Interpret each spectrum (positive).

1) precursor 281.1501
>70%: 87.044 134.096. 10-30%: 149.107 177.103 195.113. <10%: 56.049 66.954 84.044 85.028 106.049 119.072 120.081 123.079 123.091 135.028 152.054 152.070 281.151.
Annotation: Tentatively Val-Tyr, CC(C)C(N)C(=O)NC(Cc1ccc(O)cc1)C(=O)O or a related isomer (C14H20N2O4, [M+H]+). A better scan would help confirm this. Confidence 0.67. Eluted at 1.8 min.
Structure candidates for C14H20N2O4 [M+H]+, most likely first: 41% Val-Tyr, CC(C)C(N)C(=O)NC(Cc1ccc(O)cc1)C(=O)O; 59% something else
Peaks: 56.049 C3H6N+; 84.044 C4H6NO+; 87.044 C4H7O2+; 120.081 C8H10N+; 123.091 C7H11N2+; 134.096 C9H12N+; 149.107 C9H13N2+; 177.103 C10H13N2O+; 195.113 C10H15N2O2+ loss of C4H6O2; 281.151 C14H21N2O4+ precursor

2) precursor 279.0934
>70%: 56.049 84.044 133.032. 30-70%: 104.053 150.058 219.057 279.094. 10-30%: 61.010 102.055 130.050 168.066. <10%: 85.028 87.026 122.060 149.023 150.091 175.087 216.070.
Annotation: Composition C18H16OP+; not identified further. A better scan would help confirm this. Some main peaks are unassigned, so the spectrum may be mixed. Eluted at 1.8 min.

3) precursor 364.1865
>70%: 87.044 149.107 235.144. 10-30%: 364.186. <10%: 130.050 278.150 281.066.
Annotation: Best ion formula, uncertain: C18H26N3O5+. Confidence 0.58. Eluted at 1.8 min.
Peaks: 87.044 C4H7O2+; 130.050 C5H8NO3+; 149.107 C9H13N2+; 235.144 C13H19N2O2+; 278.150 C14H20N3O3+ loss of C4H6O2; 364.186 C18H26N3O5+ precursor

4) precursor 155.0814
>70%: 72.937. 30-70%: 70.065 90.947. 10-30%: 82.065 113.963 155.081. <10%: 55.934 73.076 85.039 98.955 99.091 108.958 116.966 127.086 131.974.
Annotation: Best ion formula, uncertain: C7H11N2O2+. Some main peaks are unassigned, so the spectrum may be mixed. Eluted at 1.8 min.

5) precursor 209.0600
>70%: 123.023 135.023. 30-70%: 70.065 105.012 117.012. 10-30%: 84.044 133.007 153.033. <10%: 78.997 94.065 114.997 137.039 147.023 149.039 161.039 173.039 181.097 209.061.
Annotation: By mass alone: 84.044 C4H6NO+, 70.065 C4H8N+. Often a marker: 84.044 (glutamate or glutamine fragment), 70.065 (proline immonium); isomers are possible. No confident formula. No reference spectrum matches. Eluted at 1.8 min.

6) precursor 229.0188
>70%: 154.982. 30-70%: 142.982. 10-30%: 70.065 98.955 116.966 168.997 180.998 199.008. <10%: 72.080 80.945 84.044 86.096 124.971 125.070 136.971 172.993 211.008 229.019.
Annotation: Mass differences fit CH2O to 199.008, C2H4O2 to 168.997. No confident formula. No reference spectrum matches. Eluted at 1.8 min.

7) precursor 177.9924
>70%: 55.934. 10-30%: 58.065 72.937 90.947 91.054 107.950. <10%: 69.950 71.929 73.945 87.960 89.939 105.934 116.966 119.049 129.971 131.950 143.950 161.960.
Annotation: Reads as inorganic or metal-containing ion. Confidence 0.80. Eluted at 1.8 min.

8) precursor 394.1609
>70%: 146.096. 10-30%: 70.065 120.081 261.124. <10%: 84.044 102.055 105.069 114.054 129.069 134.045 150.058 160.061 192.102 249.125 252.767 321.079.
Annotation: Best ion formula, uncertain: C18H24N3O7+. Confidence 0.51. Eluted at 1.8 min.
Peaks: 70.065 C4H8N+; 84.044 C4H6NO+; 102.055 C4H8NO2+; 120.081 C8H10N+; 129.069 C10H9+; 146.096 C10H12N+; 192.102 C11H14NO2+

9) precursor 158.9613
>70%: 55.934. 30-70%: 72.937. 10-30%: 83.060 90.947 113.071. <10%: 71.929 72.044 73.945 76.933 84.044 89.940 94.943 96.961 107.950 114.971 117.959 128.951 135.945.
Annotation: Reads as inorganic or metal-containing ion. Confidence 0.80. Eluted at 1.8 min.

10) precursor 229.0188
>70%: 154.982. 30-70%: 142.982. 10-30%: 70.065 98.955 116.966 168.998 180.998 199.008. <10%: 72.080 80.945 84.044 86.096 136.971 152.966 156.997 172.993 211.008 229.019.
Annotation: Mass differences fit CH2O to 199.008, C2H4O2 to 168.998. No confident formula. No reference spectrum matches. Eluted at 1.9 min.

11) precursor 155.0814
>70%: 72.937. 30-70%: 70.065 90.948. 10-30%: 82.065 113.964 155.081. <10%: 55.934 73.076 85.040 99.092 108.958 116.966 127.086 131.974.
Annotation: Best ion formula, uncertain: C7H11N2O2+. May be an in-source fragment. Some main peaks are unassigned, so the spectrum may be mixed. Eluted at 1.9 min.

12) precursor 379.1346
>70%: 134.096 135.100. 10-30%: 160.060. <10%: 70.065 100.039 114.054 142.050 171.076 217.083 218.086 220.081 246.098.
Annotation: Ion C14H23N2O10+, likely [M+H]+ of C14H22N2O10; structure open. A better scan would help confirm this. Confidence 0.71. Eluted at 1.9 min.
Peaks: 100.039 C4H6NO2+; 134.096 C9H12N+; 142.050 C6H8NO3+; 160.060 C6H10NO4+; 220.081 C8H14NO6+

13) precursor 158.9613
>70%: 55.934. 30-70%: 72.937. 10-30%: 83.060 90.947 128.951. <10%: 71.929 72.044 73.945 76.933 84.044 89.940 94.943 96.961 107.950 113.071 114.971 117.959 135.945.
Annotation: Reads as inorganic or metal-containing ion. Confidence 0.80. Eluted at 1.9 min.

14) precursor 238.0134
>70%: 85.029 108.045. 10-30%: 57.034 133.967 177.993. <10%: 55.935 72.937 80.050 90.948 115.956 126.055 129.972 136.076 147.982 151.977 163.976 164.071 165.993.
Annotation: By mass alone: 85.029 C4H5O2+, 57.034 C3H5O+. No confident formula. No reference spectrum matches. Eluted at 1.9 min.

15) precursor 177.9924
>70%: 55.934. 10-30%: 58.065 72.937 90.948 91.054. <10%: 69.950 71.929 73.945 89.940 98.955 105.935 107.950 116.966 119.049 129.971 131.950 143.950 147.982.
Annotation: Reads as inorganic or metal-containing ion. Confidence 0.80. Eluted at 1.9 min.

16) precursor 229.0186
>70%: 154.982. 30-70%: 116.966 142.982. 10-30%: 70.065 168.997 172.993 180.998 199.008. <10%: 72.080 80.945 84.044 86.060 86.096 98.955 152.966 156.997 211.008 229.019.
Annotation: Mass differences fit CH2O to 199.008, C2H4O2 to 168.997. No confident formula. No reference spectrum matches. Eluted at 1.9 min.

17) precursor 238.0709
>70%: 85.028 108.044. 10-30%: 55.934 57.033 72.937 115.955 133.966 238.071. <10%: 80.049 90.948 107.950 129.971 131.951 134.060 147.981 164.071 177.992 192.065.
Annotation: Composition C11H12NO5+; not identified further. A better scan would help confirm this. Confidence 0.98. Eluted at 1.9 min.
Peaks: 57.033 C3H5O+; 80.049 C5H6N+; 85.028 C4H5O2+; 108.044 C6H6NO+; 134.060 C8H8NO+; 164.071 C9H10NO2+ loss of C2H2O3; 192.065 C10H10NO3+ loss of CH2O2; 238.071 C11H12NO5+ precursor

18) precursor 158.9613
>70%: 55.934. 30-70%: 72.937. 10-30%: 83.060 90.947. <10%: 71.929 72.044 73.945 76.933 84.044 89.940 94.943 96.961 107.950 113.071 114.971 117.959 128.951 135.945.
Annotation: Reads as inorganic or metal-containing ion. Confidence 0.80. Eluted at 2.0 min.

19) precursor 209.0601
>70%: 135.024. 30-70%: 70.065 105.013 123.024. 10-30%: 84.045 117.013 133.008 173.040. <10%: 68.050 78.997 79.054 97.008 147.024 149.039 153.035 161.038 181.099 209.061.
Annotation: By mass alone: 84.045 C4H6NO+, 70.065 C4H8N+. Often a marker: 84.045 (glutamate or glutamine fragment), 70.065 (proline immonium); isomers are possible. No confident formula. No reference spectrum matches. Eluted at 2.0 min.

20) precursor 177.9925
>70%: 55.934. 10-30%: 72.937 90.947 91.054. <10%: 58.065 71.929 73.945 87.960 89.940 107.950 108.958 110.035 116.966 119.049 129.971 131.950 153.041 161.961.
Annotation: Reads as inorganic or metal-containing ion. Confidence 0.80. Eluted at 2.0 min.

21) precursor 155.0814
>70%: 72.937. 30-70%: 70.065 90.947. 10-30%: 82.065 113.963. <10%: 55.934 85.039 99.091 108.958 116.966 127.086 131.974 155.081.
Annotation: Best ion formula, uncertain: C7H11N2O2+. Some main peaks are unassigned, so the spectrum may be mixed. Eluted at 2.1 min.

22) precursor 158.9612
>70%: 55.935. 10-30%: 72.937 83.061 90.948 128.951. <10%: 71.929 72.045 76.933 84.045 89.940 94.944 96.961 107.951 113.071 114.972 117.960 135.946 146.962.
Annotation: Reads as inorganic or metal-containing ion. Confidence 0.80. Eluted at 2.1 min.

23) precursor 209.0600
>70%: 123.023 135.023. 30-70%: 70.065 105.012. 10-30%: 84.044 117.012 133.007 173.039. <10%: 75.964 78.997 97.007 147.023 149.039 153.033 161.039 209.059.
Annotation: Mass differences fit 2 H2O to 173.039. By mass alone: 84.044 C4H6NO+, 70.065 C4H8N+. Often a marker: 84.044 (glutamate or glutamine fragment), 70.065 (proline immonium); isomers are possible. No confident formula. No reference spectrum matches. Eluted at 2.1 min.

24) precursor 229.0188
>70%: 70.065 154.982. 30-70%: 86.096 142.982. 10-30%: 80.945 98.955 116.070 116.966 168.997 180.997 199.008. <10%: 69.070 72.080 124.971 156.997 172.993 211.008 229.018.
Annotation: Mass differences fit CH2O to 199.008, C2H4O2 to 168.997. No confident formula. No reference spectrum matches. Eluted at 2.1 min.

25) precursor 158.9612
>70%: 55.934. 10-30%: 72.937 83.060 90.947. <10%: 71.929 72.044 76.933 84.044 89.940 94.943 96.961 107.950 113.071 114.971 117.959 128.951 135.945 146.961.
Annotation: Reads as inorganic or metal-containing ion. Confidence 0.80. Eluted at 2.2 min.

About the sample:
Organism: Amycolatopsis japonicum
Mass spectrometer: Orbitrap ID-X
Preparation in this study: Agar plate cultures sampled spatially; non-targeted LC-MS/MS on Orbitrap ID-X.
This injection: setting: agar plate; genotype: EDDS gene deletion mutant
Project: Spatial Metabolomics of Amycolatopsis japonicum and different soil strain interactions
